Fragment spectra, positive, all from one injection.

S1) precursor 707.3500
365.228 100
291.196 66 C18H27O3+
285.170 51 C15H25O5+
366.229 20
292.191 17
286.174 17
383.245 14 C21H35O6+
193.119 14
444.204 9
509.278 9 C27H41O9+
Assignment: Tentative composition C33H55O16+. This scan alone may not settle the call. (p = 0.69). Observed at 285 s.

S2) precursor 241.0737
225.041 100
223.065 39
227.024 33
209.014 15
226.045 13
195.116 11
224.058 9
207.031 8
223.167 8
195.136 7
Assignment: Reads as siloxane background ion. (p = 0.95). Observed at 286 s.

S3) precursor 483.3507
117.091 100 C6H13O2+
175.132 68 C9H19O3+
233.170 22
178.119 12
483.346 11 C24H51O9+ (precursor)
273.045 11
367.154 10
309.214 10
481.275 10
83.050 9 C5H7O+
Assignment: [M+H]+ of C24H50O9, probably PPG (8), CC(O)COC(C)COC(C)COC(C)COC(C)COC(C)COC(C)COC(C)CO. Class: Organooxygen compounds. (p = 0.79). Observed at 289 s.
Structure candidates for C24H50O9 [M+H]+, most likely first: PPG (8), CC(O)COC(C)COC(C)COC(C)COC(C)COC(C)COC(C)COC(C)CO: 79%; none of these: 21%

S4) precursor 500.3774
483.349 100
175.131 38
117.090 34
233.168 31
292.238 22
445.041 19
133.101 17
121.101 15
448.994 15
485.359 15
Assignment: The ion is C24H54NO9+. This scan alone may not settle the call. Observed at 290 s.

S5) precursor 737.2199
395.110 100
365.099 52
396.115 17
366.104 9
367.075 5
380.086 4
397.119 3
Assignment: Tentative composition C32H42NaO18+. This scan alone may not settle the call. (p = 0.78). Observed at 294 s.

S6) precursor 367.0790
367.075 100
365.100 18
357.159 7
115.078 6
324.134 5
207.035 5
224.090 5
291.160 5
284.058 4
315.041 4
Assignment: Tentative composition C18H16NaO7+. This scan alone may not settle the call. Observed at 294 s.

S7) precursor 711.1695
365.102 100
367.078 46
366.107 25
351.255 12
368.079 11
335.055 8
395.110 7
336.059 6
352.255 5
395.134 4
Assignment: Tentative composition C36H32NaO14+. (p = 0.83). Observed at 294 s.
Structure candidates for C18H16O7 [2M+Na]+, most likely first: Trypacidin, COC(=O)C1=CC(=O)C=C(OC)C12Oc1cc(C)cc(OC)c1C2=O: 25%; none of these: 75%

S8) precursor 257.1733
211.134 100 C12H19O3+ (loss of C2H6O)
193.121 70 C12H17O2+ (loss of C2H8O2)
194.127 37
81.035 27
212.129 27
223.055 22
239.164 20 C14H23O3+ (loss of H2O)
225.040 16
158.054 11
96.090 11
Assignment: Tentative composition C14H25O4+. This scan alone may not settle the call. (p = 0.76). Observed at 298 s.

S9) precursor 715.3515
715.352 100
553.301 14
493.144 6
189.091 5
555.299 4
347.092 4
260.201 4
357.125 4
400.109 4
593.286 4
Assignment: Losses from the precursor: C6H10O5 to 553.301. No formula scored well. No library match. Observed at 301 s.

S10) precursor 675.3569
351.253 100 C21H35O4+
352.257 36
91.036 30
477.280 23 C27H41O7+
259.198 21
398.007 17
495.289 16 C27H43O8+
373.129 14 C13H25O12+
333.241 14 C21H33O3+
228.913 14
Assignment: Tentative composition C33H55O14+. This scan alone may not settle the call. (p = 0.75). Observed at 302 s.

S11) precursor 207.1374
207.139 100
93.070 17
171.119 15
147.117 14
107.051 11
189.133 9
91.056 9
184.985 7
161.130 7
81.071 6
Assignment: The ion is C13H19O2+. Observed at 303 s.

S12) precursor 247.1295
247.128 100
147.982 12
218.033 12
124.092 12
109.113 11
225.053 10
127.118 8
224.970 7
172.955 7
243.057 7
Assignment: Tentative composition C13H20NaO3+. This ion alone may not settle the call. Observed at 303 s.

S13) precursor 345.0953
345.097 100 C18H17O7+ (precursor)
330.072 25
329.064 14 C17H13O7+ (loss of CH4)
302.072 12
301.067 10 C16H13O6+ (loss of C2H4O)
286.048 7
285.040 6 C15H9O6+ (loss of C3H8O)
312.064 6
314.045 5
331.075 5
Assignment: C18H17O7+; most likely C18H16O7 as [M+H]+. No structure assigned. (p = 0.83). Observed at 305 s.

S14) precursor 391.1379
253.069 100 C12H13O6+
391.139 46 C20H23O8+ (precursor)
151.076 15 C9H11O2+
150.102 10
223.020 10
359.081 10
250.985 9
334.127 9
287.086 7
99.075 6
Assignment: Tentative composition C20H23O8+. This scan alone may not settle the call. (p = 0.86). Observed at 305 s.

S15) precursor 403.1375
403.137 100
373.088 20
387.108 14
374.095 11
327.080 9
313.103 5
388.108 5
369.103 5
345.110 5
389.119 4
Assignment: The ion is C21H23O8+. This scan alone may not settle the call. Observed at 306 s.

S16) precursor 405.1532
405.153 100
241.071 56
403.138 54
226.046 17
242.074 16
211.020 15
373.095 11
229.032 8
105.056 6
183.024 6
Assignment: C21H25O8+; most likely C21H24O8 as [M+H]+. No structure assigned. Observed at 308 s.

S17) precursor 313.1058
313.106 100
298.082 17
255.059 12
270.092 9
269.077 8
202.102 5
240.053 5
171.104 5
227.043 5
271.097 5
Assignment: Tentative composition C18H17O5+. Observed at 311 s.

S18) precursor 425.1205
425.118 100 C21H22NaO8+ (precursor)
395.073 30 C19H16NaO8+ (loss of C2H6)
396.074 6
410.095 5
414.083 1
397.078 1
380.047 1
Assignment: [M+Na]+ of C21H22O8, probably Nobiletin, COc1ccc(-c2cc(=O)c3c(OC)c(OC)c(OC)c(OC)c3o2)cc1OC. (p = 0.70). Observed at 316 s.
Structure candidates for C21H22O8 [M+Na]+, most likely first: Nobiletin, COc1ccc(-c2cc(=O)c3c(OC)c(OC)c(OC)c(OC)c3o2)cc1OC: 70%; none of these: 30%

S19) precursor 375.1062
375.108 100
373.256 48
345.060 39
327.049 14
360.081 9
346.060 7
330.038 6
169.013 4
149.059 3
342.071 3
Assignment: The ion is C19H19O8+. Observed at 316 s.

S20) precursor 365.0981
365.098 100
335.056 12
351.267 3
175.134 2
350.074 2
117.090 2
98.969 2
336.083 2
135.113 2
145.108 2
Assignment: The ion is C19H18NaO6+. This scan alone may not settle the call. Observed at 317 s.

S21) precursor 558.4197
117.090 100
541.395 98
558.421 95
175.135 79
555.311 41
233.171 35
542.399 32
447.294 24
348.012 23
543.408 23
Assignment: The ion is C27H60NO10+. This ion alone may not settle the call. Observed at 320 s.

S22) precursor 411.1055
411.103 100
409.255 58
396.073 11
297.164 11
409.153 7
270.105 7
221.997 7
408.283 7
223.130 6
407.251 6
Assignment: Tentative composition C20H20NaO8+. This scan alone may not settle the call. Observed at 322 s.

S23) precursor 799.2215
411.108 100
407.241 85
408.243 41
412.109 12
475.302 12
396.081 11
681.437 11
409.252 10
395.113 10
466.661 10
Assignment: The ion is C40H40NaO16+. This scan alone may not settle the call. (p = 0.96). Observed at 323 s.

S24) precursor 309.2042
113.060 100 C6H9O2+
291.195 74 C18H27O3+ (loss of H2O)
109.066 30
273.186 26 C18H25O2+ (loss of 2 H2O)
117.069 18 C9H9+
131.083 16
95.087 16
292.197 14
135.077 11
95.050 10 C6H7O+
Assignment: Tentative composition C18H29O4+. This scan alone may not settle the call. (p = 0.82). Observed at 325 s.

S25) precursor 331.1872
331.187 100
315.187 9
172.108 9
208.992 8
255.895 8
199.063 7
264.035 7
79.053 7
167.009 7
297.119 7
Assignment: Tentative composition C18H28NaO4+. This ion alone may not settle the call. Observed at 325 s.

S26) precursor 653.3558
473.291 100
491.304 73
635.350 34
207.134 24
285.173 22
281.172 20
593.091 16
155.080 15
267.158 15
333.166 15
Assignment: Losses from the precursor: C6H10O5 to 491.304, C6H12O6 to 473.291. No formula scored well. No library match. Observed at 330 s.

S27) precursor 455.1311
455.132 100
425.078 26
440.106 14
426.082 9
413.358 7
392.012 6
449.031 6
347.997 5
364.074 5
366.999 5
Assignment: Tentative composition C22H24NaO9+. This scan alone may not settle the call. Observed at 331 s.

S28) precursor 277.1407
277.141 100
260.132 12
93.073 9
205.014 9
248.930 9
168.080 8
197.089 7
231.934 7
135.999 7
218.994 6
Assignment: Tentative composition C14H22NaO4+. This ion alone may not settle the call. Observed at 334 s.

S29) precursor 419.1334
419.133 100 C21H23O9+ (precursor)
389.087 57 C19H17O9+ (loss of C2H6)
404.110 12
390.085 12
361.091 10 C18H17O8+ (loss of C3H6O)
346.068 8
371.074 8 C19H15O8+ (loss of C2H8O)
328.057 6
313.030 6
303.047 5 C15H11O7+
Assignment: Tentatively 7-Hydroxy-3,3',4',5,6,8-hexamethoxyflavone, COc1ccc(-c2oc3c(OC)c(O)c(OC)c(OC)c3c(=O)c2OC)cc1OC or a related isomer (C21H22O9, [M+H]+). Class: Flavonoids. (p = 0.53). Observed at 341 s.
Structure candidates for C21H22O9 [M+H]+, most likely first: COc1ccc(-c2oc3c(OC)c(OC)c(OC)c(O)c3c(=O)c2OC)cc1OC: 30%; Natsudaidain, COc1ccc(-c2oc3c(OC)c(OC)c(OC)c(OC)c3c(=O)c2O)cc1OC: 7%; 7-Hydroxy-3,3',4',5,6,8-hexamethoxyflavone, COc1ccc(-c2oc3c(OC)c(O)c(OC)c(OC)c3c(=O)c2OC)cc1OC: 5%; Gardenin A, COc1cc(-c2cc(=O)c3c(O)c(OC)c(OC)c(OC)c3o2)cc(OC)c1OC: 3%; none of these: 55%

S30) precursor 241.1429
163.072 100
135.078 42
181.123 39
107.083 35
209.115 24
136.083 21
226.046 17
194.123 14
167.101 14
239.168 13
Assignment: Tentative composition C13H21O4+. This scan alone may not settle the call. Some main peaks are unassigned, so the spectrum may be mixed. Observed at 342 s.

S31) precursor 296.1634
135.079 100 C9H11O+
296.163 80 C19H22NO2+ (precursor)
131.046 55
166.124 23 C10H16NO+
132.053 13
279.105 12
136.083 9
111.035 8
132.071 8
211.147 7 C16H19+ (loss of C3H3NO2)
Assignment: Tentatively Herclavine, COc1ccc(CCN(C)C(=O)C=Cc2ccccc2)cc1 (C19H21NO2, [M+H]+). This scan alone may not settle the call. (p = 0.50). Observed at 344 s.
Structure candidates for C19H21NO2 [M+H]+, most likely first: Herclavine, COc1ccc(CCN(C)C(=O)C=Cc2ccccc2)cc1: 50%; CC(NC(=O)C=Cc1ccccc1)=C1C(=O)CC2C1C2(C)C: 5%; none of these: 45%

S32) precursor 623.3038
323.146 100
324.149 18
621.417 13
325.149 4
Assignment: Tentative composition C30H48NaO12+. (p = 0.52). Observed at 348 s.

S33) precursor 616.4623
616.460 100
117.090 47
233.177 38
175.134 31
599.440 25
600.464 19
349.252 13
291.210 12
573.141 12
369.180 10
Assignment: Tentative composition C30H66NO11+. Observed at 351 s.

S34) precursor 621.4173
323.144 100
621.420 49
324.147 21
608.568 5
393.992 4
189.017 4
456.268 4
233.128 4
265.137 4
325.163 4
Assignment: Tentatively PPG (10), CC(O)COC(C)COC(C)COC(C)COC(C)COC(C)COC(C)COC(C)COC(C)COC(C)CO (C30H62O11, [M+Na]+). This ion alone may not settle the call. (p = 0.54). Observed at 354 s.

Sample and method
Species: Citrus sinensis
Instrument: maXis 4G
This injection: material: leaf; extract: ethanol (100%)
Project: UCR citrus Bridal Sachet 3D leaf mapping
